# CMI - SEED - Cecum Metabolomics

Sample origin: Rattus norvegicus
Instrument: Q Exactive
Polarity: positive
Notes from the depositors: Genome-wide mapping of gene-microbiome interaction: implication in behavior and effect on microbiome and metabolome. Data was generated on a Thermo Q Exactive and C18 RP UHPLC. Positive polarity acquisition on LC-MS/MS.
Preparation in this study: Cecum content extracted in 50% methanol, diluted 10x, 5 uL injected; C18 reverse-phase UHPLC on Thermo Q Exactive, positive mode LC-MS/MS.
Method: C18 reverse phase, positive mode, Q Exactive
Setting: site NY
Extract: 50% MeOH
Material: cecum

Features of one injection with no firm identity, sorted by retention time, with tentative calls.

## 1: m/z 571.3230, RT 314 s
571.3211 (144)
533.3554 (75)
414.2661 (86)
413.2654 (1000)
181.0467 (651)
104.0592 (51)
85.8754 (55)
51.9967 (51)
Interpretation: Fragments: 413.2654 C24H38NaO4+, 181.0467 C7H10NaO4+. Tentative composition C31H48NaO8+. Confidence 0.86.

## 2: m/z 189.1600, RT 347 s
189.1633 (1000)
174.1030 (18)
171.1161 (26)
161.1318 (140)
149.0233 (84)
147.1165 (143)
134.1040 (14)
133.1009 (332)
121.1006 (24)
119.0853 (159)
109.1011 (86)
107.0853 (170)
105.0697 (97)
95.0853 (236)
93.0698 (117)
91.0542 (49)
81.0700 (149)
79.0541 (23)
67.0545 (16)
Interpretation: The ion at 95.0853 would be the monomer if this is a proton-bound dimer. Small ions: 109.1011 C8H13+, 95.0853 C7H11+, 81.0700 C6H9+.

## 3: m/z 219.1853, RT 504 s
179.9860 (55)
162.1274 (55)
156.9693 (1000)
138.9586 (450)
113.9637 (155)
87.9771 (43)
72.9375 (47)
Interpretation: Tentative composition C14H23N2+. Another ion of the same compound would help confirm this. Some main peaks are unassigned, so the spectrum may be mixed.
